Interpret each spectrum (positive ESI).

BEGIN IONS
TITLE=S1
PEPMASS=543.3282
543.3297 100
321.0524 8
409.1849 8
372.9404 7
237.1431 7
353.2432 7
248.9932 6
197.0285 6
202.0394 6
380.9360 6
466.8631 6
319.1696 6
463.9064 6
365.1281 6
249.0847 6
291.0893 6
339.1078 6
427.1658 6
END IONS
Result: Tentative composition C30H48NaO7+. A better scan would help confirm this. Retention 4.7 min.

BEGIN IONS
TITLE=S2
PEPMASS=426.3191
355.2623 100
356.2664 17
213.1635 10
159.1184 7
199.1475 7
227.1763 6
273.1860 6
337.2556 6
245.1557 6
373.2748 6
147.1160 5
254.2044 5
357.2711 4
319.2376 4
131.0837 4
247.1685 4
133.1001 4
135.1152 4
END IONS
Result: [M+NH4]+ of C24H40O5; a weak lead is cholic acid, CC(CCC(=O)O)C1CCC2C3C(O)CC4CC(O)CCC4(C)C3CC(O)C12C or something close to it. A better scan would help confirm this. Retention 5.2 min.
Peak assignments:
- m/z 133.1001 C10H13+
- m/z 147.1160 C11H15+
- m/z 199.1475 C15H19+
- m/z 213.1635 C16H21+
- m/z 355.2623 C24H35O2+ (loss of H9NO3)
Possible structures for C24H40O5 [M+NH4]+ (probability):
- Muricholic acid, CC(CCC(=O)O)C1CCC2C3C(O)C(O)C4CC(O)CCC4(C)C3CCC12C: 9%
- cholic acid, CC(CCC(=O)O)C1CCC2C3C(O)CC4CC(O)CCC4(C)C3CC(O)C12C: 9%
- CC(C(=O)O)C(C)C1CCC2C3C(O)CC4CC(O)CCC4(C)C3CC(O)C12C: 3%
- none of these: 79%

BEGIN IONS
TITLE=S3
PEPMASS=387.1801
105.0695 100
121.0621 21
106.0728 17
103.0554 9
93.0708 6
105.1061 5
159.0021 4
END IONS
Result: [M+H]+ of C22H26O6; best candidate, uncertain: Cc1ccc(C2OC3COC(c4ccc(C)cc4)OC3C(C(O)CO)O2)cc1. A better scan would help confirm this. Retention 5.3 min.
Peak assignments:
- m/z 105.0695 C8H9+
Possible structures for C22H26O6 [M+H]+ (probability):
- Cc1ccc(C2OC3COC(c4ccc(C)cc4)OC3C(C(O)CO)O2)cc1: 51%
- Cc1cccc(C2OC3COC(c4cccc(C)c4)OC3C(C(O)CO)O2)c1: 8%
- Cc1ccc(C2OC3COC(c4ccccc4C)OC3C(C(O)CO)O2)cc1: 4%
- none of these: 37%

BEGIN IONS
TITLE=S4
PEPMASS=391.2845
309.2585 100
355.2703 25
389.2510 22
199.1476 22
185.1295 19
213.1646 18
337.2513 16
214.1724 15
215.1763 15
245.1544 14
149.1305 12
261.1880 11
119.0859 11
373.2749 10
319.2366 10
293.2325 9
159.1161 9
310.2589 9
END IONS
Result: Ion formula C24H39O4+; adduct and structure open. Retention 5.6 min.

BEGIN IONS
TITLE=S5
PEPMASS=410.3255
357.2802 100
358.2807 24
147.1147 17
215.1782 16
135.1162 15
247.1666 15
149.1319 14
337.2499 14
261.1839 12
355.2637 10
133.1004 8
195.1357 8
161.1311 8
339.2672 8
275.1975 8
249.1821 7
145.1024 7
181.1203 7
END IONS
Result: Ion formula C24H44NO4+; adduct and structure open. Retention 6.0 min.

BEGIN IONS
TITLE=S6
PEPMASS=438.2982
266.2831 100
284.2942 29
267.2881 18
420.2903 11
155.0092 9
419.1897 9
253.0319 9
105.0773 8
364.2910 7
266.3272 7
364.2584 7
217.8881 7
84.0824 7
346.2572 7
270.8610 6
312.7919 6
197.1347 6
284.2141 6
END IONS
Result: Probably LPE O-16:1, C21H44NO6P, as [M+H]+. A better scan would help confirm this. Retention 6.6 min.
Peak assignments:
- m/z 155.0092 C3H8O5P+
- m/z 266.2831 C18H36N+
- m/z 284.2942 C18H38NO+
- m/z 364.2584 C18H39NO4P+ (loss of C3H6O2)

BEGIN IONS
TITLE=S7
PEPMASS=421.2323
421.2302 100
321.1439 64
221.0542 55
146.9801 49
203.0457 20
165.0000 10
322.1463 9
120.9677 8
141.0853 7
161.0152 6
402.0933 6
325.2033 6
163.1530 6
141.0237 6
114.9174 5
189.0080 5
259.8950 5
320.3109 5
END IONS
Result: [M+Na]+ of C18H39O7P; best candidate, uncertain: Tri(butoxyethyl)phosphate, CCCCOCCOP(=O)(OCCOCCCC)OCCOCCCC. A better scan would help confirm this. Retention 6.7 min.
Peak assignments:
- m/z 120.9677 C2H2O4P+
- m/z 221.0542 C6H15NaO5P+
- m/z 321.1439 C12H27NaO6P+
- m/z 421.2302 C18H39NaO7P+ (precursor)
Possible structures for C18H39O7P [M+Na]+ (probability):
- Tri(butoxyethyl)phosphate, CCCCOCCOP(=O)(OCCOCCCC)OCCOCCCC: 59%
- none of these: 41%

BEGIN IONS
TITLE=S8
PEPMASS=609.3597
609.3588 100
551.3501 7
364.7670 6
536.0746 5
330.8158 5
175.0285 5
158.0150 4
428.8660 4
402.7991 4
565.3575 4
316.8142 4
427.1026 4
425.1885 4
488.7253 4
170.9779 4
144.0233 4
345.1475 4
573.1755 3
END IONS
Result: Tentative composition C31H54NaO10+. This ion alone may not settle the call. Retention 7.0 min.

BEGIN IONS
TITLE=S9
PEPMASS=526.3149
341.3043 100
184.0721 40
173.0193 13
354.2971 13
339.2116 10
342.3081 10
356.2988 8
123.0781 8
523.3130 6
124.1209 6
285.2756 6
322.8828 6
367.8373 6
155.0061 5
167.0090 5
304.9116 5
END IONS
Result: Probably LPS 18:0, C24H48NO9P, as [M+H]+. A better scan would help confirm this. Retention 7.1 min.
Peak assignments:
- m/z 167.0090 C4H8O5P+
- m/z 173.0193 C3H10O6P+
- m/z 184.0721 C5H15NO4P+
- m/z 341.3043 C21H41O3+
- m/z 354.2971 C21H40NO3+

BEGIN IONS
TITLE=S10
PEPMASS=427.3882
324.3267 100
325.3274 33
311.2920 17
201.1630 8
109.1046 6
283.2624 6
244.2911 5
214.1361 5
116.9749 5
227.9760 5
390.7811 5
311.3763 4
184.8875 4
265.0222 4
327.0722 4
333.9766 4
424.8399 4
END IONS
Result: Ion formula C25H51N2O3+; adduct and structure open. A better scan would help confirm this. Retention 7.2 min.

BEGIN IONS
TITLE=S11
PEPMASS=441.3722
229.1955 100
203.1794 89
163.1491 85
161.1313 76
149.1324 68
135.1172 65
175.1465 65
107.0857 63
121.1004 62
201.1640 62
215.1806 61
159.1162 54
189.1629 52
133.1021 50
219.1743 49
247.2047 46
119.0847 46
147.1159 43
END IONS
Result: Ion formula C30H49O2+; adduct and structure open. Retention 7.3 min.
Peak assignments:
- m/z 107.0857 C8H11+
- m/z 119.0847 C9H11+
- m/z 121.1004 C9H13+
- m/z 135.1172 C10H15+
- m/z 147.1159 C11H15+
- m/z 149.1324 C11H17+
- m/z 159.1162 C12H15+
- m/z 161.1313 C12H17+
- m/z 175.1465 C13H19+
- m/z 189.1629 C14H21+
- m/z 201.1640 C15H21+
- m/z 203.1794 C15H23+
- m/z 219.1743 C15H23O+
- m/z 247.2047 C17H27O+

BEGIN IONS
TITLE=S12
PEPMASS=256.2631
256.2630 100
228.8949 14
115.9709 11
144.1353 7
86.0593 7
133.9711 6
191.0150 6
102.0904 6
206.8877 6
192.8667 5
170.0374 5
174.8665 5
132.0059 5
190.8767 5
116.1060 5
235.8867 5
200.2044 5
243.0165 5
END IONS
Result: Tentative composition C16H34NO+. Retention 7.7 min.

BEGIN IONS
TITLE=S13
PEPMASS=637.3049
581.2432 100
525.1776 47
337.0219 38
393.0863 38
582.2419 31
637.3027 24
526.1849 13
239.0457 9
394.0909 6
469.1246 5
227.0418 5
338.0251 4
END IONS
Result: Tentative composition C33H51O8P2+. Retention 8.1 min.
Peak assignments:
- m/z 239.0457 C11H12O4P+
- m/z 337.0219 C11H15O8P2+
- m/z 393.0863 C15H23O8P2+
- m/z 525.1776 C25H35O8P2+
- m/z 526.1849 C25H36O8P2+•
- m/z 581.2432 C29H43O8P2+ (loss of C4H8)
- m/z 637.3027 C33H51O8P2+ (precursor)
Possible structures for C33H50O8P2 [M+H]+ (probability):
- CC(C)(C)c1ccc(OP2(=O)OCC3(CO2)COP(=O)(Oc2ccc(C(C)(C)C)cc2C(C)(C)C)OC3)c(C(C)(C)C)c1: 47%
- none of these: 53%

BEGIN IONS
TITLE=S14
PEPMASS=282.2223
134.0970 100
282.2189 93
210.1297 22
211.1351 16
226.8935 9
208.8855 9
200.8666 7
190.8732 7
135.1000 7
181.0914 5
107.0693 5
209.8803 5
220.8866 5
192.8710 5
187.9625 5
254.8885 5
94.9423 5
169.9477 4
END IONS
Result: Ion formula C20H28N+; adduct and structure open. A better scan would help confirm this. Retention 8.2 min.

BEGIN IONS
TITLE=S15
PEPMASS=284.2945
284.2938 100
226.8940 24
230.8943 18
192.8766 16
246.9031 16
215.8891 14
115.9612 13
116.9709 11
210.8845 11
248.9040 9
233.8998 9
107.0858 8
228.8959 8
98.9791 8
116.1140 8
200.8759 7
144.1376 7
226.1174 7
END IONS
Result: Tentative composition C18H38NO+. Much of the strong signal is not assigned to this ion. Retention 8.4 min.

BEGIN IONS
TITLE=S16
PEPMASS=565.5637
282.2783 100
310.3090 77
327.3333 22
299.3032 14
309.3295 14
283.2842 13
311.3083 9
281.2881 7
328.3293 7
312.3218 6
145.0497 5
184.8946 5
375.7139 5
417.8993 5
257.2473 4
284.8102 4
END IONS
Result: [M+H]+ of C36H72N2O2; probably N-[2-(hexadecanoylamino)ethyl]octadecanamide, CCCCCCCCCCCCCCCCCC(=O)NCCNC(=O)CCCCCCCCCCCCCCC or a near isomer. A better scan would help confirm this. Retention 8.9 min.
Peak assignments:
- m/z 257.2473 C16H33O2+
- m/z 282.2783 C18H36NO+
- m/z 299.3032 C18H39N2O+
- m/z 310.3090 C20H40NO+
Possible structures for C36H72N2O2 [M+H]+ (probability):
- N-[2-(hexadecanoylamino)ethyl]octadecanamide, CCCCCCCCCCCCCCCCCC(=O)NCCNC(=O)CCCCCCCCCCCCCCC: 72%
- none of these: 28%

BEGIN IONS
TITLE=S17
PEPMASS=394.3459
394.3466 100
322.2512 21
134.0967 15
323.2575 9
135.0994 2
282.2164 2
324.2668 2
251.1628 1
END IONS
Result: [M+H]+ of C28H43N, probably DODPA, CC(C)(C)CC(C)(C)c1ccc(Nc2ccc(C(C)(C)CC(C)(C)C)cc2)cc1. A better scan would help confirm this. Retention 9.7 min.
Peak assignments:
- m/z 134.0967 C9H12N+
- m/z 322.2512 C23H32N+ (loss of C5H12)
- m/z 324.2668 C23H34N+ (loss of C5H10)
- m/z 394.3466 C28H44N+ (precursor)
Possible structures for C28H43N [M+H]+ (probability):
- DODPA, CC(C)(C)CC(C)(C)c1ccc(Nc2ccc(C(C)(C)CC(C)(C)C)cc2)cc1: 72%
- CCC(C)CC(C)(C)c1ccc(Nc2ccc(C(C)(C)CC(C)(C)C)cc2)cc1: 5%
- none of these: 23%

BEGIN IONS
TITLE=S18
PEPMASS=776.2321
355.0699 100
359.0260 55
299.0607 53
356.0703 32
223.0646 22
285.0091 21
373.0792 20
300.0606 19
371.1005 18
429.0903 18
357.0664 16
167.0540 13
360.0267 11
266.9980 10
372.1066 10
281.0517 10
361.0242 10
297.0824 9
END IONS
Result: Likely siloxane background ion. Retention 9.7 min.

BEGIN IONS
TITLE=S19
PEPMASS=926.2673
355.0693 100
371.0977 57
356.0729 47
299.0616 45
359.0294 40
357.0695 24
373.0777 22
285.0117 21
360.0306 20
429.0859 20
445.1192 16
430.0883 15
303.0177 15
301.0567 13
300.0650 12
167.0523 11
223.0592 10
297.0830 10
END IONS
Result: Likely siloxane background ion. Retention 10.4 min.

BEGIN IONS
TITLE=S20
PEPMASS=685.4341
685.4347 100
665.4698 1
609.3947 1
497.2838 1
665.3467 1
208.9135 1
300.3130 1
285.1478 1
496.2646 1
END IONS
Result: Tentative composition C42H63NaO4P+. A better scan would help confirm this. Retention 10.7 min.

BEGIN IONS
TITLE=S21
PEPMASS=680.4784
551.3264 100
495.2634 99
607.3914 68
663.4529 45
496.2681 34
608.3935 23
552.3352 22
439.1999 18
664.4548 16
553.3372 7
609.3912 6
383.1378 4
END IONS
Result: [M+NH4]+ of C42H63O4P, probably Tris(2,4-di-tert-butylphenyl)phosphate, CC(C)(C)c1ccc(OP(=O)(Oc2ccc(C(C)(C)C)cc2C(C)(C)C)Oc2ccc(C(C)(C)C)cc2C(C)(C)C)c(C(C)(C)C)c1. Likely class: Organic phosphoric acids and derivatives. Retention 10.7 min.
Peak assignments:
- m/z 383.1378 C22H24O4P+
- m/z 439.1999 C26H32O4P+
- m/z 495.2634 C30H40O4P+
- m/z 551.3264 C34H48O4P+
- m/z 552.3352 C34H49O4P+•
- m/z 607.3914 C38H56O4P+ (loss of C4H11N)
- m/z 663.4529 C42H64O4P+ (loss of NH3)
Possible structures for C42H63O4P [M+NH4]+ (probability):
- Tris(2,4-di-tert-butylphenyl)phosphate, CC(C)(C)c1ccc(OP(=O)(Oc2ccc(C(C)(C)C)cc2C(C)(C)C)Oc2ccc(C(C)(C)C)cc2C(C)(C)C)c(C(C)(C)C)c1: 80%
- none of these: 20%

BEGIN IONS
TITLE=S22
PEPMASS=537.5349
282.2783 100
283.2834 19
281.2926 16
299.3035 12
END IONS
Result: [M+H]+ of C34H68N2O2; a weak lead is N-[2-(hexadecanoylamino)ethyl]hexadecanamide, CCCCCCCCCCCCCCCC(=O)NCCNC(=O)CCCCCCCCCCCCCCC or something close to it. Retention 11.2 min.
Peak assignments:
- m/z 281.2926 C18H37N2+
- m/z 282.2783 C18H36NO+
- m/z 299.3035 C18H39N2O+
Possible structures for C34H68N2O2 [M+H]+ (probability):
- N-[2-(hexadecanoylamino)ethyl]hexadecanamide, CCCCCCCCCCCCCCCC(=O)NCCNC(=O)CCCCCCCCCCCCCCC: 68%
- none of these: 32%

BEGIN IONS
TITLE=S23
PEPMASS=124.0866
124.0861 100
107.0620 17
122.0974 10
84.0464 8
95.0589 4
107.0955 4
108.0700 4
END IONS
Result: Ion formula C6H10N3+; adduct and structure open. A better scan would help confirm this. Retention 12.1 min.

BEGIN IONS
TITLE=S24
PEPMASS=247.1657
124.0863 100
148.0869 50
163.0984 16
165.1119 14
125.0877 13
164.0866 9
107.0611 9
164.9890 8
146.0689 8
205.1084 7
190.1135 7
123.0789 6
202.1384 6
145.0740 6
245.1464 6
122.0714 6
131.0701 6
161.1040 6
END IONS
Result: Tentative composition C12H19N6+. Retention 12.1 min.
Peak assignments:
- m/z 122.0714 C6H8N3+
- m/z 124.0863 C6H10N3+
- m/z 148.0869 C8H10N3+ (loss of C4H9N3)
- m/z 165.1119 C8H13N4+ (loss of C4H6N2)

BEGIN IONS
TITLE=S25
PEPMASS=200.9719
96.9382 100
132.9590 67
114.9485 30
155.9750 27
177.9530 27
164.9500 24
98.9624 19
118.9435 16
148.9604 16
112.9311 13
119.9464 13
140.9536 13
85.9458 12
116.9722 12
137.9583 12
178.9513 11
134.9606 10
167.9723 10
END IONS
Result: Likely inorganic or metal-containing ion. Retention 12.2 min.

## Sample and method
Organism: Mus musculus
Acquired on: impact
Study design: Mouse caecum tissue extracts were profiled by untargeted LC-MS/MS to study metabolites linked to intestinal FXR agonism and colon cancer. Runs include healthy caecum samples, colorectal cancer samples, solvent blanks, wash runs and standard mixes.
Health: colorectal cancer
Material: caecum tissue
Method: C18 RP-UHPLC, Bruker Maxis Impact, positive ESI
Extract: methanol-water (1:1)
Title: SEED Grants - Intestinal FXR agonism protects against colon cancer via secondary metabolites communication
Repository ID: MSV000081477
